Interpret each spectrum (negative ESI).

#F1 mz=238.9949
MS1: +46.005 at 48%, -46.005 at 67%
238.994 15 "C6H2F7O2- precursor"
226.078 4
218.988 49 "C6HF6O2- (HF lost)"
198.999 13
198.982 63
190.993 7 "C5HF6O- (CHFO lost)"
178.992 21
170.987 100 "C5F5O- (CH2F2O lost)"
154.992 48 "C5F5- (CH2F2O2 lost)"
142.992 59 "C4F5- (C2H2F2O2 lost)"
140.996 6 "C4HF4O- (C2HF3O lost)"
132.990 74
132.954 4
128.996 8
108.990 48 "C3F3O-"
104.995 16 "C4F3-"
102.956 5
92.995 66 "C3F3-"
Annotation: Best ion formula, uncertain: C6H2F7O2-. (p = 0.79). RT = 7.2 min CE 35.

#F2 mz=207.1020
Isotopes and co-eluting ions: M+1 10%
207.102 100 "C12H15O3- precursor"
192.078 14 "C11H12O3-•"
191.071 4 "C11H11O3- (CH4 lost)"
186.999 12
179.107 17 "C11H15O2- (CO lost)"
178.992 9
177.055 34 "C10H9O3- (C2H6 lost)"
166.992 15
161.045 7
150.032 13 "C8H6O3-•"
149.060 5 "C9H9O2- (C3H6O lost)"
140.995 13
139.000 7
131.838 4
122.037 13 "C7H6O2-•"
116.995 28
111.005 4
109.029 20 "C6H5O2- (C6H10O lost)"
106.930 3
97.065 4 "C6H9O-"
92.995 11
90.999 5
88.984 3
81.034 7 "C5H5O-"
78.939 3
76.919 4
73.029 8 "C3H5O2-"
68.996 5
62.898 3
Annotation: Best ion formula, uncertain: C12H15O3-. (p = 0.79). RT = 7.4 min CE 35.

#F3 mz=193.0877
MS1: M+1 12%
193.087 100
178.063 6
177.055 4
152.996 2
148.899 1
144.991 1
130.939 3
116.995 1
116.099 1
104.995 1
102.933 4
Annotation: Composition C11H13O3-; not identified further. This scan alone may not settle the call. RT = 7.5 min CE 35.

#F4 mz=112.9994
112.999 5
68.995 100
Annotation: Best ion formula, uncertain: C3HN2O3-. This scan alone may not settle the call. Much of the strong signal is not assigned to this ion. The spectrum may be mixed. RT = 7.4 min CE 35.

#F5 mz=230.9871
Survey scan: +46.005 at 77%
230.986 91 "C5H2F6NaO2- precursor"
210.998 49
210.982 41
191.012 16
190.992 100 "C5HF6O- (HNaO lost)"
182.987 44 "C3HF6O2- (C2HNa lost)"
171.006 19
170.987 13 "C5F5O- (H2FNaO lost)"
142.992 12 "C4F5- (CH2FNaO2 lost)"
140.995 49
120.929 12
116.995 90
92.995 17
89.093 11
68.995 45
Annotation: Best ion formula, uncertain: C5H2F6NaO2-. This ion alone may not settle the call. (p = 0.64). RT = 7.2 min CE 35.

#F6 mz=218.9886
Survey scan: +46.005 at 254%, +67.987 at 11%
218.987 76 "C6HF6O2- precursor"
198.999 63
198.982 48 "C6F5O2- (HF lost)"
179.820 12
178.992 100
170.987 65 "C5F5O- (CHFO lost)"
154.992 29 "C5F5- (CHFO2 lost)"
142.992 72 "C4F5- (C2HFO2 lost)"
132.990 59 "C5F3O- (CHF3O lost)"
128.995 16
128.882 11
108.990 19 "C3F3O-"
104.995 30 "C4F3-"
102.125 8
92.995 73 "C3F3-"
88.877 10
63.016 9
Annotation: Best ion formula, uncertain: C6HF6O2-. (p = 0.83). RT = 7.2 min CE 35.

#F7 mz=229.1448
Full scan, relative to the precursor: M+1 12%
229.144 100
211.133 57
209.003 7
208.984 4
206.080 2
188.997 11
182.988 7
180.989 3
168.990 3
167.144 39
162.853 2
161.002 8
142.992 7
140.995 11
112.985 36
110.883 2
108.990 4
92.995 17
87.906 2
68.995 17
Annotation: Tentatively the lipid FA 12:1;O2 (C12H22O4, [M-H]-). RT = 7.1 min CE 35.

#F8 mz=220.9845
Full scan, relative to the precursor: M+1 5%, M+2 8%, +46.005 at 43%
220.983 58 "C6F7O- precursor"
201.015 3
200.996 5
192.989 6 "C5F7- (CO lost)"
154.992 100 "C5F5- (CF2O lost)"
152.996 6
147.084 3
132.990 4
116.996 6 "C5F3-"
104.996 8 "C4F3-"
64.953 3
57.010 3
Annotation: Best ion formula, uncertain: C6F7O-. (p = 0.80). RT = 7.2 min CE 35.

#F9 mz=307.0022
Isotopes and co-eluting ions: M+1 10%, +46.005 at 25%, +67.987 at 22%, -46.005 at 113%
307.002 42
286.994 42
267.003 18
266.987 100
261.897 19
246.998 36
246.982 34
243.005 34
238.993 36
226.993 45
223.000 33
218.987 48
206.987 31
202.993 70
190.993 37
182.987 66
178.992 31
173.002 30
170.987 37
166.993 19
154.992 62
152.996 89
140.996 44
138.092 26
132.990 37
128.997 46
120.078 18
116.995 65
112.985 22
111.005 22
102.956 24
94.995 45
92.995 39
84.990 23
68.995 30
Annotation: The ion at 152.996 would be the monomer if this is a proton-bound dimer. Precursor loses HF to 286.994. RT = 7.2 min CE 35.

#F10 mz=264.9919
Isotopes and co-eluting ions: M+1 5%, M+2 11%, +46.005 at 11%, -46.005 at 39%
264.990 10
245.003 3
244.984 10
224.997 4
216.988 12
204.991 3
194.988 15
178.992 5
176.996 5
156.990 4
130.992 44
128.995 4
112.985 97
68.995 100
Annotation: Precursor loses HF to 244.984, CH4S to 216.988. RT = 7.2 min CE 35.

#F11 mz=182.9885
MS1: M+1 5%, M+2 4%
182.987 7 "C3HF6O2- precursor"
180.974 3
120.048 2
116.995 34
112.985 78 "C2F3O2- (CHF3 lost)"
109.040 2
94.917 4
86.987 3
78.044 3
68.995 100 "CF3-"
66.999 4
Annotation: Best ion formula, uncertain: C3HF6O2-. The call may need more than this one scan. (p = 0.65). RT = 7.2 min CE 35.

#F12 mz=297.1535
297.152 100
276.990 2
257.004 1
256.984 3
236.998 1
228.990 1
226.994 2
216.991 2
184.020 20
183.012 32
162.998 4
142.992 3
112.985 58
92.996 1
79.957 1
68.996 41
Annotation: Composition C16H25O3S-; not identified further. This scan alone may not settle the call. The spectrum may be mixed. RT = 7.2 min CE 35.

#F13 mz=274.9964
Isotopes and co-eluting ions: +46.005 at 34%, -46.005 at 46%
274.994 37 "C9H2F7O2- precursor"
255.006 14
235.000 20
234.982 18
232.099 13
214.993 17
206.987 25
194.988 26
190.993 24 "C5HF6O- (C4HFO lost)"
178.993 21
170.987 24
166.992 19 "C6F5-"
161.003 16
158.873 14
157.825 13
142.992 37
140.996 27
128.995 18
120.990 100 "C4F3O-"
112.985 29 "C2F3O2-"
92.995 61 "C3F3-"
73.876 13
69.884 16
68.995 69 "CF3-"
62.986 14
58.995 16
Annotation: Best ion formula, uncertain: C9H2F7O2-. (p = 0.63). RT = 7.1 min CE 35.

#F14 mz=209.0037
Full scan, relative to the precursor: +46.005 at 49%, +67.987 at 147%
209.002 17 "C5H3F6O2- precursor"
206.210 9
188.996 21
186.146 9
180.989 19
176.159 10
161.002 13 "C4H2F5O- (CHFO lost)"
145.008 100 "C4H2F5- (CHFO2 lost)"
142.992 57 "C4F5- (CH3FO2 lost)"
140.995 42
125.002 27 "C4HF4- (CH2F2O2 lost)"
104.995 83 "C4F3-"
102.999 10
101.957 9
96.960 13
92.995 73 "C3F3-"
84.073 9
Annotation: Likely formula C5H4F6O2 ([M-H]-, ion C5H3F6O2-). (p = 0.79). RT = 7.0 min CE 35.

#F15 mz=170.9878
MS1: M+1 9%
170.987 73 "C5F5O- precursor"
151.000 14
142.992 75 "C4F5- (CO lost)"
141.816 10
127.076 16
126.881 22
120.990 17 "C4F3O- (CF2 lost)"
104.995 100 "C4F3- (CF2O lost)"
92.995 96 "C3F3- (C2F2O lost)"
82.994 10 "C4FO- (CF4 lost)"
54.999 13 "C3F-"
Annotation: Best ion formula, uncertain: C5F5O-. (p = 0.82). RT = 7.1 min CE 35.
Candidates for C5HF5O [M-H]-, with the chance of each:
3,4,4,5,5-pentafluorocyclopent-2-en-1-one, O=C1C=C(F)C(F)(F)C1(F)F: 0.07
2,3,4,5,6-pentafluoro-2H-pyran, FC1=C(F)C(F)=C(F)C(F)O1: 0.04
O=C1C(F)=CC(F)(F)C1(F)F (in silico): 0.04
something else: 0.85

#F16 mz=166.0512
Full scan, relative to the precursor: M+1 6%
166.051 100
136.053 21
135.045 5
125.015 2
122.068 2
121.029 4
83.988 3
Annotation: Likely formula C8H9NO3 ([M-H]-, ion C8H8NO3-). RT = 7.2 min CE 35.

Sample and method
Organism: Homo sapiens
MS platform: Thermo Orbitrap Fusion Lumos Tribrid
Clinical group: leukemia
Material: pre-infusion CD19 CAR-T cells
Method: reversed-phase negative mode
This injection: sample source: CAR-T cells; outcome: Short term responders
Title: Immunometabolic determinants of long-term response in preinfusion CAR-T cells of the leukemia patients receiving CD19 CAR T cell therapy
